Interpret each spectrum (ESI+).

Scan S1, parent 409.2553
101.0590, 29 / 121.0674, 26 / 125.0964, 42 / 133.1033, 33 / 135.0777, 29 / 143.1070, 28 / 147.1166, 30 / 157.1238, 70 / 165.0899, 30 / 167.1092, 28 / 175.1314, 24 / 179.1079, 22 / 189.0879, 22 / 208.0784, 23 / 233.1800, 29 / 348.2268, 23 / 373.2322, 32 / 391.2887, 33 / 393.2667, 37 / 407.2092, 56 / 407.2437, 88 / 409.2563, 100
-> Neutral losses: 2 H2O to 373.2322. Best ion formula, uncertain: C21H38NaO6+. The call may need more than this one scan. RT 4.5 min.

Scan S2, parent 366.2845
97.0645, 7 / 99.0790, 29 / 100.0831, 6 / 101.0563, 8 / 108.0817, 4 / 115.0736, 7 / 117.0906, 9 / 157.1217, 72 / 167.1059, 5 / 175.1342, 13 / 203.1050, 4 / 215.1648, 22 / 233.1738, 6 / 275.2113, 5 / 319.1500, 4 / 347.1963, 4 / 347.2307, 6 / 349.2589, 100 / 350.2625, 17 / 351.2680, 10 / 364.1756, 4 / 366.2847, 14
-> Neutral losses: NH3 to 349.2589. Best ion formula, uncertain: C18H40NO6+. The call may need more than this one scan. (p = 0.54). RT 4.8 min.
Possible structures for C18H36O6 [M+NH4]+ (probability): 1,5,9,13,17,21-hexaoxacyclotetracosane, C1COCCCOCCCOCCCOCCCOCCCOC1 (0.08); C=CCOCC(C)OCC(C)OCC(C)OCC(C)OCC(C)O (0.03); something else (0.89)

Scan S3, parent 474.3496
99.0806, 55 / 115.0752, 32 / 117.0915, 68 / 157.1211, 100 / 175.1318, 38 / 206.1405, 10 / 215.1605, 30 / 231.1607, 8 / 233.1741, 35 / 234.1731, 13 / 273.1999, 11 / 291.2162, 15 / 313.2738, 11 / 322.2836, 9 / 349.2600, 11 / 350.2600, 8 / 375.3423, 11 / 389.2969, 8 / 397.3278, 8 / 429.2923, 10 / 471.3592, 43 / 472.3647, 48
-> Fragments with one fitting formula: 117.0915 C6H13O2+. Formula: undetermined. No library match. RT 7.7 min.

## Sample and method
Source given for the study: Homo sapiens
Mass spectrometer: maXis
Preparation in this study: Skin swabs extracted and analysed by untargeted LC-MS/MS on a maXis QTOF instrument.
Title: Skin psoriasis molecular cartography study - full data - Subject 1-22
Keywords: Skin, Psoriasis
Accession: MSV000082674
